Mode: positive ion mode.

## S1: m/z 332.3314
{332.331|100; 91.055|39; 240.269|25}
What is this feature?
Benzyl-dimethyl-tetradecylammonium, CCCCCCCCCCCCCC[N+](C)(C)Cc1ccccc1 or a close isomer (C23H42N, [M]+). Likely class: Benzene and substituted derivatives. (p = 0.97). Elutes at 590 s.
Annotated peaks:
  m/z 91.055 C7H7+
  m/z 240.269 C16H34N+
  m/z 332.331 C23H42N+ (precursor)
Structure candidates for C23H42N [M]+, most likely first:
  Benzyl-dimethyl-tetradecylammonium, CCCCCCCCCCCCCC[N+](C)(C)Cc1ccccc1 (97%)
  something else (3%)

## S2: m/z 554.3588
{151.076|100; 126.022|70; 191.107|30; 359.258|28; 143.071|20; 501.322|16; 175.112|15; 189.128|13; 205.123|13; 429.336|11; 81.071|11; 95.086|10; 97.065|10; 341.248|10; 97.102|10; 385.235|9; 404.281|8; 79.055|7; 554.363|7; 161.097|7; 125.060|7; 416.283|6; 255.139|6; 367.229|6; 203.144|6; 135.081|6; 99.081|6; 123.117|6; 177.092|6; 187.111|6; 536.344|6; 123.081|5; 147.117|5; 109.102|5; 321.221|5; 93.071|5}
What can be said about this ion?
Tentative composition C28H54NNaO6P+. This ion alone may not settle the call. (p = 0.75). Elutes at 591 s.
Annotated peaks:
  m/z 79.055 C6H7+
  m/z 81.071 C6H9+
  m/z 93.071 C7H9+
  m/z 95.086 C7H11+
  m/z 97.065 C6H9O+
  m/z 97.102 C7H13+
  m/z 99.081 C6H11O+
  m/z 109.102 C8H13+
  m/z 123.081 C8H11O+
  m/z 123.117 C9H15+
  m/z 125.060 C7H9O2+
  m/z 135.081 C9H11O+
  m/z 143.071 C7H11O3+
  m/z 147.117 C11H15+
  m/z 151.076 C9H11O2+
  m/z 161.097 C11H13O+
  m/z 175.112 C12H15O+
  m/z 177.092 C11H13O2+
  m/z 187.111 C11H16NaO+
  m/z 189.128 C13H17O+
  m/z 191.107 C12H15O2+
  m/z 203.144 C14H19O+
  m/z 205.123 C13H17O2+
  m/z 255.139 C17H19O2+
  m/z 321.221 C16H34O4P+
  m/z 359.258 C21H36NaO3+
  m/z 429.336 C26H46NaO3+
  m/z 554.363 C28H54NNaO6P+ (precursor)

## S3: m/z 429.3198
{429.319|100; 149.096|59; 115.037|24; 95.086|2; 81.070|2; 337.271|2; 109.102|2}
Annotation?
Ion C22H46NaO6+, likely [M+Na]+ of C22H46O6; structure open. (p = 0.74). Elutes at 591 s.
Annotated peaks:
  m/z 115.037 C3H8NaO3+
  m/z 149.096 C10H13O+
  m/z 429.319 C22H46NaO6+ (precursor)

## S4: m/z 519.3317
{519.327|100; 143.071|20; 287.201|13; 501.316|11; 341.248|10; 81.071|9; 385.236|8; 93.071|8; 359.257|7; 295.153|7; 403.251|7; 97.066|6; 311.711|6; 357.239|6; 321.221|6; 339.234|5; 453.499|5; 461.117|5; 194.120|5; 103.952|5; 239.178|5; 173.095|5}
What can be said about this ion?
By mass alone: 143.071 C7H11O3+, 97.066 C6H9O+, 93.071 C7H9+, 81.071 C6H9+. Elutes at 593 s.

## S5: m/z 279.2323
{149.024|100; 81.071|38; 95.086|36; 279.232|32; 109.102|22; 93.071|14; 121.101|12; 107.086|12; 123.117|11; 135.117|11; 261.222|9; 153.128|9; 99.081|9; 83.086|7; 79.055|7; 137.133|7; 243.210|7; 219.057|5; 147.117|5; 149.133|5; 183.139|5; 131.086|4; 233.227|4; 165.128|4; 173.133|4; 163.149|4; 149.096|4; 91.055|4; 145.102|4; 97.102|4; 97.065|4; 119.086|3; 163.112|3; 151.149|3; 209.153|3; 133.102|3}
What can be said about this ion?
Composition C18H31O2+; not identified further. May be an in-source fragment. (p = 1.00). Elutes at 593 s.
Annotated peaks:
  m/z 79.055 C6H7+
  m/z 81.071 C6H9+
  m/z 83.086 C6H11+
  m/z 93.071 C7H9+
  m/z 95.086 C7H11+
  m/z 99.081 C6H11O+
  m/z 107.086 C8H11+
  m/z 109.102 C8H13+
  m/z 121.101 C9H13+
  m/z 123.117 C9H15+
  m/z 131.086 C10H11+
  m/z 135.117 C10H15+
  m/z 137.133 C10H17+
  m/z 147.117 C11H15+
  m/z 149.096 C10H13O+
  m/z 149.133 C11H17+
  m/z 153.128 C10H17O+
  m/z 163.149 C12H19+
  m/z 165.128 C11H17O+
  m/z 183.139 C11H19O2+
  m/z 233.227 C17H29+
  m/z 261.222 C18H29O+
  m/z 279.232 C18H31O2+ (precursor)

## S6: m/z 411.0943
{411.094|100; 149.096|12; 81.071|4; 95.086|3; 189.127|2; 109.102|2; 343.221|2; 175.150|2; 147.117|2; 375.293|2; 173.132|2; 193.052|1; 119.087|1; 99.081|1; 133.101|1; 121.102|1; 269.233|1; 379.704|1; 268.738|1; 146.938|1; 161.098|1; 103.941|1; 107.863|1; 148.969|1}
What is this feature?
By mass alone: 147.117 C11H15+, 133.101 C10H13+, 121.102 C9H13+, 119.087 C9H11+, 109.102 C8H13+, 99.081 C6H11O+, 95.086 C7H11+, 81.071 C6H9+. Ranked ion formulas (unconfirmed): C19H15N4O7+ (score 0.09, explains 61%). Elutes at 594 s.

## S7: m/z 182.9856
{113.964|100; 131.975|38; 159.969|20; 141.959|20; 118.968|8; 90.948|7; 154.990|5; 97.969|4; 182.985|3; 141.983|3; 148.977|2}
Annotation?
Reads as inorganic or metal-containing ion. (p = 0.80). Elutes at 595 s.

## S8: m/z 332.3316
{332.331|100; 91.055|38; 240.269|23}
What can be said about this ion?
Benzyl-dimethyl-tetradecylammonium, CCCCCCCCCCCCCC[N+](C)(C)Cc1ccccc1 or a close isomer (C23H42N, [M]+). (p = 0.97). Elutes at 595 s.
Annotated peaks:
  m/z 91.055 C7H7+
  m/z 240.269 C16H34N+
  m/z 332.331 C23H42N+ (precursor)
Structure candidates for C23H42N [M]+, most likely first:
  Benzyl-dimethyl-tetradecylammonium, CCCCCCCCCCCCCC[N+](C)(C)Cc1ccccc1 (97%)
  something else (3%)

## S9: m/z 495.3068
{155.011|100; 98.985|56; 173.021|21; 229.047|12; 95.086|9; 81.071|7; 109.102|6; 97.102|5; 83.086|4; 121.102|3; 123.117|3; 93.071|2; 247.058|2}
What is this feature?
Ion C24H48O8P+, likely [M+H]+ of C24H47O8P; structure open. (p = 0.99). Elutes at 596 s.
Annotated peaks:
  m/z 81.071 C6H9+
  m/z 95.086 C7H11+
  m/z 97.102 C7H13+
  m/z 98.985 H4O4P+
  m/z 109.102 C8H13+
  m/z 155.011 C3H8O5P+
  m/z 173.021 C3H10O6P+
  m/z 229.047 C6H14O7P+

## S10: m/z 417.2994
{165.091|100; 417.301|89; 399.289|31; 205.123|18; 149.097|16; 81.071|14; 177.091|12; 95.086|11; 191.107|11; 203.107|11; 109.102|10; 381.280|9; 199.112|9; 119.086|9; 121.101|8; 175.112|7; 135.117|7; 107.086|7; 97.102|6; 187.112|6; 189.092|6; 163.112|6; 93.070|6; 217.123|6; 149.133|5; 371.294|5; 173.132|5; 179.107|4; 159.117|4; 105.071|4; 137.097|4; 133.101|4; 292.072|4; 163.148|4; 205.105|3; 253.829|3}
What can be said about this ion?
Ion C26H41O4+, likely [M+H]+ of C26H40O4; structure open. (p = 0.85). Elutes at 597 s.
Annotated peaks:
  m/z 81.071 C6H9+
  m/z 93.070 C7H9+
  m/z 95.086 C7H11+
  m/z 97.102 C7H13+
  m/z 105.071 C8H9+
  m/z 107.086 C8H11+
  m/z 109.102 C8H13+
  m/z 119.086 C9H11+
  m/z 121.101 C9H13+
  m/z 135.117 C10H15+
  m/z 137.097 C9H13O+
  m/z 149.097 C10H13O+
  m/z 149.133 C11H17+
  m/z 159.117 C12H15+
  m/z 163.112 C11H15O+
  m/z 165.091 C10H13O2+
  m/z 175.112 C12H15O+
  m/z 177.091 C11H13O2+
  m/z 179.107 C11H15O2+
  m/z 187.112 C13H15O+
  m/z 189.092 C12H13O2+
  m/z 191.107 C12H15O2+
  m/z 199.112 C14H15O+
  m/z 203.107 C13H15O2+
  m/z 205.123 C13H17O2+
  m/z 217.123 C14H17O2+
  m/z 381.280 C26H37O2+
  m/z 417.301 C26H41O4+ (precursor)
Structure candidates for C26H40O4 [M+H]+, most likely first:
  CC(=CCCCCC(C)C(=O)O)CCCC1(C)CCc2c(C)c(O)c(C)c(C)c2O1 (8%)
  CC(=CCCC(C)CCCC1(C)CCc2c(C)c(O)c(C)c(C)c2O1)CCC(=O)O (in silico) (5%)
  something else (87%)

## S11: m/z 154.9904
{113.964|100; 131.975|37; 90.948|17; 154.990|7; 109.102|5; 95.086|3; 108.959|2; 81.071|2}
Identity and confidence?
Reads as iron adduct ion (FeC4H7N2O+). (p = 0.92). Elutes at 599 s.

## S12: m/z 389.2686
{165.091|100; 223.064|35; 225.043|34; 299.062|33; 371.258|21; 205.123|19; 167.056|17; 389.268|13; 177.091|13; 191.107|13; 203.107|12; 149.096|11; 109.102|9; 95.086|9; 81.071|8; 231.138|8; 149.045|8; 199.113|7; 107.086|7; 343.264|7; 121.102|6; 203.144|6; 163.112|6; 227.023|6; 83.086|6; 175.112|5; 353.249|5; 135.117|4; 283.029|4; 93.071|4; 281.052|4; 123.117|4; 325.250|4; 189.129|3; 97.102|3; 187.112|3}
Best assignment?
Ion C24H37O4+, likely [M+H]+ of C24H36O4; structure open. (p = 0.82). Elutes at 600 s.
Annotated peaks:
  m/z 81.071 C6H9+
  m/z 83.086 C6H11+
  m/z 93.071 C7H9+
  m/z 95.086 C7H11+
  m/z 107.086 C8H11+
  m/z 109.102 C8H13+
  m/z 121.102 C9H13+
  m/z 135.117 C10H15+
  m/z 149.096 C10H13O+
  m/z 163.112 C11H15O+
  m/z 165.091 C10H13O2+
  m/z 175.112 C12H15O+
  m/z 177.091 C11H13O2+
  m/z 191.107 C12H15O2+
  m/z 199.113 C14H15O+
  m/z 203.107 C13H15O2+
  m/z 203.144 C14H19O+
  m/z 205.123 C13H17O2+
  m/z 231.138 C15H19O2+
  m/z 343.264 C23H35O2+
  m/z 353.249 C24H33O2+
  m/z 371.258 C24H35O3+
  m/z 389.268 C24H37O4+ (precursor)

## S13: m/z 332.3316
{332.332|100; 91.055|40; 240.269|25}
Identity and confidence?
Benzyl-dimethyl-tetradecylammonium, CCCCCCCCCCCCCC[N+](C)(C)Cc1ccccc1 or a close isomer (C23H42N, [M]+). Likely class: Benzene and substituted derivatives. (p = 0.97). Elutes at 601 s.
Annotated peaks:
  m/z 91.055 C7H7+
  m/z 240.269 C16H34N+
  m/z 332.332 C23H42N+ (precursor)
Structure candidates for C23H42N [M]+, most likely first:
  Benzyl-dimethyl-tetradecylammonium, CCCCCCCCCCCCCC[N+](C)(C)Cc1ccccc1 (97%)
  something else (3%)

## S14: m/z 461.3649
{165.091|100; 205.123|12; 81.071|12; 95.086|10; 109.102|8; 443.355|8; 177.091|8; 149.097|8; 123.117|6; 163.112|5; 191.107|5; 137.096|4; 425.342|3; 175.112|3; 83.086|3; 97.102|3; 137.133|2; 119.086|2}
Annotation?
Tentatively 13'-carboxy-alpha-tocopherol, Cc1c(C)c2c(c(C)c1O)CCC(C)(CCCC(C)CCCC(C)CCCC(C)C(=O)O)O2 or a related isomer (C29H48O4, [M+H]+). (p = 0.56). Elutes at 602 s.
Annotated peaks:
  m/z 81.071 C6H9+
  m/z 95.086 C7H11+
  m/z 109.102 C8H13+
  m/z 123.117 C9H15+
  m/z 149.097 C10H13O+
  m/z 163.112 C11H15O+
  m/z 165.091 C10H13O2+
  m/z 177.091 C11H13O2+
  m/z 191.107 C12H15O2+
  m/z 205.123 C13H17O2+
  m/z 443.355 C29H47O3+
Structure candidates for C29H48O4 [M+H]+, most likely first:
  13'-carboxy-alpha-tocopherol, Cc1c(C)c2c(c(C)c1O)CCC(C)(CCCC(C)CCCC(C)CCCC(C)C(=O)O)O2 (56%)
  something else (44%)

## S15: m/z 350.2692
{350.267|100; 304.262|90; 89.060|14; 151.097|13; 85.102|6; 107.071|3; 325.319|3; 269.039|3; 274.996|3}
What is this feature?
By mass alone: 89.060 C4H9O2+, 85.102 C6H13+. Often a marker: 89.060 (polyethylene glycol unit); isomers are possible. Elutes at 604 s.

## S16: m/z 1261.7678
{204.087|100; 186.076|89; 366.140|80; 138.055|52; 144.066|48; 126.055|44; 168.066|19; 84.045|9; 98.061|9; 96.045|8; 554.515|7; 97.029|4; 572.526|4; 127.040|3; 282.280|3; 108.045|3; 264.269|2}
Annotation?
Tentative composition C60H113N2O25+. This ion alone may not settle the call. (p = 0.72). Elutes at 612 s.
Annotated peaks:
  m/z 84.045 C4H6NO+
  m/z 96.045 C5H6NO+
  m/z 97.029 C5H5O2+
  m/z 98.061 C5H8NO+
  m/z 126.055 C6H8NO2+
  m/z 138.055 C7H8NO2+
  m/z 144.066 C6H10NO3+
  m/z 168.066 C8H10NO3+
  m/z 186.076 C8H12NO4+
  m/z 204.087 C8H14NO5+
  m/z 366.140 C14H24NO10+

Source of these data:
Source: Mus musculus
Instrument: Q Exactive
Sample metadata: material: feces; extract: methanol-water (4:1); method: C18 reverse phase, positive ESI, Q Exactive; health: healthy
Dataset: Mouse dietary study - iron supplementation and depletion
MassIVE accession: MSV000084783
